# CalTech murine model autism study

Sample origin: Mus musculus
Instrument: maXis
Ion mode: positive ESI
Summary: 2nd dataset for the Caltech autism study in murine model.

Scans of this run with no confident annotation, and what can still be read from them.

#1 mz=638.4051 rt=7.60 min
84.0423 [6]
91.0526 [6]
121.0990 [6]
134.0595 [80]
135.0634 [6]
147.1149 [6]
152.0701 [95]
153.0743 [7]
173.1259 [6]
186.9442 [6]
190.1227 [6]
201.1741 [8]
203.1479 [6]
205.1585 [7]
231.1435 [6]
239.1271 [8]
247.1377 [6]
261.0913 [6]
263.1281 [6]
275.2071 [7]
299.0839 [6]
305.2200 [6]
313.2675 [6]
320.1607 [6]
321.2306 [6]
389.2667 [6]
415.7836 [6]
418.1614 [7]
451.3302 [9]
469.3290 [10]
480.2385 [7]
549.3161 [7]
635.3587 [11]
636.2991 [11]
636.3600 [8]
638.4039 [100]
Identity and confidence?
Best ion formula, uncertain: C38H56NO7+. Estimated probability 0.58.
Annotated peaks: m/z 134.0595 C8H8NO+; m/z 152.0701 C8H10NO2+; m/z 190.1227 C12H16NO+; m/z 205.1585 C14H21O+; m/z 239.1271 C13H19O4+; m/z 261.0913 C18H13O2+; m/z 263.1281 C15H19O4+; m/z 389.2667 C24H37O4+; m/z 469.3290 C30H45O4+ loss of C8H11NO3; m/z 480.2385 C28H34NO6+ loss of C10H22O; m/z 638.4039 C38H56NO7+ precursor

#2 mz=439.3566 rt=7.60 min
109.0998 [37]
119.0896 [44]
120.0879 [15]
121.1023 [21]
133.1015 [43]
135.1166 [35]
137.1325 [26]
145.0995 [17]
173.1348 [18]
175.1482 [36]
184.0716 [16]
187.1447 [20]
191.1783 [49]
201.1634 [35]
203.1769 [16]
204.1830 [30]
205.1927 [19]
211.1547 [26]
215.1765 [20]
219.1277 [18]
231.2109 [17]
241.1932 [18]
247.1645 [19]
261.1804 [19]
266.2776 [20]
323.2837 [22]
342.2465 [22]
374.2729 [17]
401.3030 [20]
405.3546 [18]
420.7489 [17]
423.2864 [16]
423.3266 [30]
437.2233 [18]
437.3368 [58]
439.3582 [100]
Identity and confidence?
Best ion formula, uncertain: C30H47O2+. Much of the strong signal is not assigned to this ion.

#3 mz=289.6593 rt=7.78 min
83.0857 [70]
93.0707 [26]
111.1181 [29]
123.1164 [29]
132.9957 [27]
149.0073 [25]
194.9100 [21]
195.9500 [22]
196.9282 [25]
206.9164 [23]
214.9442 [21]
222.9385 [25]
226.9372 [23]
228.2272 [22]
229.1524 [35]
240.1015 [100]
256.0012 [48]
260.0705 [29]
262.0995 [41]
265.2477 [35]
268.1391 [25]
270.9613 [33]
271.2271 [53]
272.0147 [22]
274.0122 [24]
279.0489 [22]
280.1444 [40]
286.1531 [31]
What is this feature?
Low-mass fragments fit 83.0857 C6H11+. No formula scored well. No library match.

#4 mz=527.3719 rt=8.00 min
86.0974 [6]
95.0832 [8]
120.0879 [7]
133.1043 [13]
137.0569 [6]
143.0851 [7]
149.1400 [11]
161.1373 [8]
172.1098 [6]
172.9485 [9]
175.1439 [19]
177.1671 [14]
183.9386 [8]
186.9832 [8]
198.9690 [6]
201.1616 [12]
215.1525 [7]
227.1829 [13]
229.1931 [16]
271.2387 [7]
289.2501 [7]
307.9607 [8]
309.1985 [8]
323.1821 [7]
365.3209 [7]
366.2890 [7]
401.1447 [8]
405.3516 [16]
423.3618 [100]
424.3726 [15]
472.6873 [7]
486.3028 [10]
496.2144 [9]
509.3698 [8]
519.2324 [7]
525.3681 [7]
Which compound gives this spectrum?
Best ion formula, uncertain: C33H51O5+. Estimated probability 0.86.
Annotated peaks: m/z 143.0851 C11H11+; m/z 365.3209 C27H41+ loss of C6H10O5; m/z 405.3516 C30H45+ loss of C3H6O5; m/z 423.3618 C30H47O+ loss of C3H4O4
Structure candidates for C33H50O5 [M+H]+, most likely first: CC1(C)CCC2(COC(=O)CC(=O)O)CCC3(C)C(=CCC4C5(C)CCC(=O)C(C)(C)C5CCC43C)C2C1, p=0.10; something else, p=0.90

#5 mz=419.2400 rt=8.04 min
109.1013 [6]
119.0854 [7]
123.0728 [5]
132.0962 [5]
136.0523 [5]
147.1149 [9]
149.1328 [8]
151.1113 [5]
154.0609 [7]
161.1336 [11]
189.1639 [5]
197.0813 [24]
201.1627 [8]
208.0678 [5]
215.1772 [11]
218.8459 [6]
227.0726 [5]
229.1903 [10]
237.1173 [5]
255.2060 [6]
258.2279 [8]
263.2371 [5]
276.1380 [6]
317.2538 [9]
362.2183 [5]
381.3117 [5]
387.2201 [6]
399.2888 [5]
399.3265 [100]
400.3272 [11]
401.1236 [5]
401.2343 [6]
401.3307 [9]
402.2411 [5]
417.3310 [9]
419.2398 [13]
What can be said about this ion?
Best ion formula, uncertain: C22H36NaO6+. Much of the strong signal is not assigned to this ion.

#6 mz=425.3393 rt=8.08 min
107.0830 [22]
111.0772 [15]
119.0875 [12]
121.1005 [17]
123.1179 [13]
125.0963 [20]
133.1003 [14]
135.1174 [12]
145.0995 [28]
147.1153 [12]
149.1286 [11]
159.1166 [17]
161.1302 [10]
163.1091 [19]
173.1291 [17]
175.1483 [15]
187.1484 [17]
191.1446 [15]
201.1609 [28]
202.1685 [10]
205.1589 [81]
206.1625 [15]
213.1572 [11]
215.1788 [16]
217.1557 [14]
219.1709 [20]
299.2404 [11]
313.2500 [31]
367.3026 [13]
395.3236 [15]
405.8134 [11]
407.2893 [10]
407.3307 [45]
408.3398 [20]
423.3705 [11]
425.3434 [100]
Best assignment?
Low-mass fragments fit 159.1166 C12H15+, 149.1286 C6H17N2O2+, 133.1003 C10H13+, 125.0963 C8H13O+, 121.1005 C9H13+. No formula scored well. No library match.

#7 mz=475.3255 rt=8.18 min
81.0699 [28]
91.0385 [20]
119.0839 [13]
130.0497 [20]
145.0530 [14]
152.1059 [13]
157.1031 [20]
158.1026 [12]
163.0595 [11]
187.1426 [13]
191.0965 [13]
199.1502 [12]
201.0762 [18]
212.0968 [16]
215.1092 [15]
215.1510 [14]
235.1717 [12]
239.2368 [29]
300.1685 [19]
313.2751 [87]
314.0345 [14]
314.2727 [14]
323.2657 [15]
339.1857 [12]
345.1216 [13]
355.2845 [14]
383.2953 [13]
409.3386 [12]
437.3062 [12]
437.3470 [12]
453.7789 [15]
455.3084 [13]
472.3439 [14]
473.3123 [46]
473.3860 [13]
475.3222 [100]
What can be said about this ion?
Low-mass fragments fit 130.0497 C5H8NO3+, 91.0385 C3H7O3+, 81.0699 C6H9+. No formula scored well. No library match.

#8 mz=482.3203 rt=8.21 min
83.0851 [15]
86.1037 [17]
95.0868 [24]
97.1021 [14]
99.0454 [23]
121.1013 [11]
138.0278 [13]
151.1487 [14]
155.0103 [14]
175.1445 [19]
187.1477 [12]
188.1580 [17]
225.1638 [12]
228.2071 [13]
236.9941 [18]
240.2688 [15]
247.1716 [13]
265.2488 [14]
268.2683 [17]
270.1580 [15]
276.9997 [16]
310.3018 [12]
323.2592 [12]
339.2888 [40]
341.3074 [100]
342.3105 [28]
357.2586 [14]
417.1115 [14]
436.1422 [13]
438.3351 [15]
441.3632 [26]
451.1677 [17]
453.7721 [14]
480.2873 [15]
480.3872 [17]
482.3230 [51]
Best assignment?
Low-mass fragments fit 121.1013 C9H13+, 83.0851 C6H11+. No formula scored well. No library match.

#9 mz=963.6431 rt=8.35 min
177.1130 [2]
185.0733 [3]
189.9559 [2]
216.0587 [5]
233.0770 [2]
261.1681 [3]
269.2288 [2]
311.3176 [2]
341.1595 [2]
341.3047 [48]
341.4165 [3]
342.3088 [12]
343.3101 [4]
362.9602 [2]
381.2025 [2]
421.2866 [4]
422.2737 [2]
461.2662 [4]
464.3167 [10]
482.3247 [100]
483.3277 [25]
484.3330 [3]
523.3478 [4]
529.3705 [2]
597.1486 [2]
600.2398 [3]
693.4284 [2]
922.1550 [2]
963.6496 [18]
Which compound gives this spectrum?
Best ion formula, uncertain: C46H97N2O14P2+. Estimated probability 0.85.
Annotated peaks: m/z 341.3047 C21H41O3+; m/z 963.6496 C46H97N2O14P2+ precursor

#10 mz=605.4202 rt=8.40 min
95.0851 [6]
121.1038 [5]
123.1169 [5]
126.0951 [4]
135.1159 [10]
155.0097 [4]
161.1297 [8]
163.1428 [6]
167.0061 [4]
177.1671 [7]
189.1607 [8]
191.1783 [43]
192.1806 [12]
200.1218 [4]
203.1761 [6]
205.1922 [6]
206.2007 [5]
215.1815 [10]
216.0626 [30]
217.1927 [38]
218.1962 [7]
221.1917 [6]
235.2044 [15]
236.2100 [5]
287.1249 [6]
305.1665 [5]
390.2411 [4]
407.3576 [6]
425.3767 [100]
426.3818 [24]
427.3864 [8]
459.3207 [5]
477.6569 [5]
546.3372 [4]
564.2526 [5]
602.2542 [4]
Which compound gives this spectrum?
Low-mass fragments fit 135.1159 C10H15+, 123.1169 C9H15+, 95.0851 C7H11+. No formula scored well. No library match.

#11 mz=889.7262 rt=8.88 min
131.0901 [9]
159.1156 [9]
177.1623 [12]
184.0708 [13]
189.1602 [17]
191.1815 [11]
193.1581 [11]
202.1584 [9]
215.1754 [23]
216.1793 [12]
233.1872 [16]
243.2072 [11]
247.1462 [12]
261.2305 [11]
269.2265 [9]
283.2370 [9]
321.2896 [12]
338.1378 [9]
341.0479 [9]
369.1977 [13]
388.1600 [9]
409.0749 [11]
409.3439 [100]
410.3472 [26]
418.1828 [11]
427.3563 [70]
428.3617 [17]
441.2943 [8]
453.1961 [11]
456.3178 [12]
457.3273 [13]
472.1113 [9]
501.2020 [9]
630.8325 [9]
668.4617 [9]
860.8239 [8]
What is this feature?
Best ion formula, uncertain: C58H97O6+.

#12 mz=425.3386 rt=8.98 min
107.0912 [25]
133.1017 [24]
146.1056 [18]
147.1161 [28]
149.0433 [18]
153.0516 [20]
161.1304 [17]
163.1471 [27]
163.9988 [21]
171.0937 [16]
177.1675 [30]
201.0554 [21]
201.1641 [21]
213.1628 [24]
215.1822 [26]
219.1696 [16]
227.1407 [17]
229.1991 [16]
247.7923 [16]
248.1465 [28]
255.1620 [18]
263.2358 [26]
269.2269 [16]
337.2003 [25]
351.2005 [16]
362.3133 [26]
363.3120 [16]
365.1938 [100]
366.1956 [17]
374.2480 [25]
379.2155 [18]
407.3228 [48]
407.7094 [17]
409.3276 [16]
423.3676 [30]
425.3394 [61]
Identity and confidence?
Low-mass fragments fit 163.1471 C12H19+, 147.1161 C11H15+. No formula scored well. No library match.

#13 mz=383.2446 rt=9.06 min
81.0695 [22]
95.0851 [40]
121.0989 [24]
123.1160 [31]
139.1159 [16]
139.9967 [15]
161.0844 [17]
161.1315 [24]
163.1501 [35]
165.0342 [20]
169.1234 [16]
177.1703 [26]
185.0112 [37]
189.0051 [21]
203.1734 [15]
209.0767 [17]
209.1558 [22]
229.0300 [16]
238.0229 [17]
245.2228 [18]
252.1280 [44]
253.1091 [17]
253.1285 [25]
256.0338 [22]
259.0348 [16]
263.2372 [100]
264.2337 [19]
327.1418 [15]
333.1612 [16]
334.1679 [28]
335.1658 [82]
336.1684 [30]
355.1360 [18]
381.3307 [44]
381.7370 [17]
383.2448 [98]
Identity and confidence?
Low-mass fragments fit 161.1315 C12H17+, 123.1160 C9H15+, 95.0851 C7H11+, 81.0695 C6H9+. No formula scored well. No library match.

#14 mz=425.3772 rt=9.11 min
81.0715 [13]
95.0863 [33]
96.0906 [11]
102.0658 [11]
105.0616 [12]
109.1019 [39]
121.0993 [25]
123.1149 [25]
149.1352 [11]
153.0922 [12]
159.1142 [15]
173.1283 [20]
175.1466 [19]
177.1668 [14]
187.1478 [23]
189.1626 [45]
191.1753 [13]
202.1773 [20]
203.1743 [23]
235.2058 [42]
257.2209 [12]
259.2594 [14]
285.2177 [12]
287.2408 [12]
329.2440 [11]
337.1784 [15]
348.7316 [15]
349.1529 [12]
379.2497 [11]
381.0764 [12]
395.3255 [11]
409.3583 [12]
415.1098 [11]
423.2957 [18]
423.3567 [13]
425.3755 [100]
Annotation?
Composition C30H49O+; not identified further. Much of the strong signal is not assigned to this ion.

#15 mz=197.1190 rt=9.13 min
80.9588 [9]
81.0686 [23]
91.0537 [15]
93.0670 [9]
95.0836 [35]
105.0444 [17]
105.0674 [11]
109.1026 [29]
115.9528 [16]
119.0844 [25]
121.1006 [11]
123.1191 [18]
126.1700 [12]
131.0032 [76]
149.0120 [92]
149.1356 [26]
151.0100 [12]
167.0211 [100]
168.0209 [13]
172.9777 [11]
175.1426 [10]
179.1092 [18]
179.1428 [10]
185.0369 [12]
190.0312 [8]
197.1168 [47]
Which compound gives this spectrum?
Mass differences fit H2O to 179.1092, C2H2O3 to 123.1191. No formula scored well. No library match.

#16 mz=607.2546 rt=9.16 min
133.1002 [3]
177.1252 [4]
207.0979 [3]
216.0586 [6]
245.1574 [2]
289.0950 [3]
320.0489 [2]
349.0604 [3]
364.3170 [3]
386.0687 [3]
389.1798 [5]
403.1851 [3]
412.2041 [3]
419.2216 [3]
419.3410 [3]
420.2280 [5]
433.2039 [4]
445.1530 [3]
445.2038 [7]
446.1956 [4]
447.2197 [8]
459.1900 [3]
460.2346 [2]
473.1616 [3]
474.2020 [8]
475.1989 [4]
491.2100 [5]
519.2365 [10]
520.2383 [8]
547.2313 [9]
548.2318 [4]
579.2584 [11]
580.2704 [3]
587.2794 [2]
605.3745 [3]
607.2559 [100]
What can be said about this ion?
Best ion formula, uncertain: C35H35N4O6+. This scan alone may not settle the call. Estimated probability 0.79.
Annotated peaks: m/z 133.1002 C10H13+; m/z 177.1252 C10H15N3+•; m/z 207.0979 C7H15N2O5+; m/z 289.0950 C15H15NO5+•; m/z 389.1798 C19H25N4O5+; m/z 403.1851 C21H27N2O6+; m/z 412.2041 C31H26N+ loss of C4H9N3O6; m/z 420.2280 C25H30N3O3+ loss of C10H5NO3; m/z 433.2039 C30H27NO2+•; m/z 445.1530 C29H21N2O3+ loss of C6H14N2O3; m/z 445.2038 C31H27NO2+•; m/z 446.1956 C27H28NO5+ loss of C8H7N3O; m/z 447.2197 C31H29NO2+•; m/z 459.1900 C27H27N2O5+ loss of C8H8N2O; m/z 474.2020 C27H28N3O5+ loss of C8H7NO; m/z 475.1989 C31H27N2O3+ loss of C4H8N2O3; m/z 491.2100 C32H29NO4+•; m/z 519.2365 C32H31N4O3+ loss of C3H4O3; m/z 547.2313 C33H31N4O4+ loss of C2H4O2; m/z 579.2584 C34H35N4O5+ loss of CO; m/z 607.2559 C35H35N4O6+ precursor
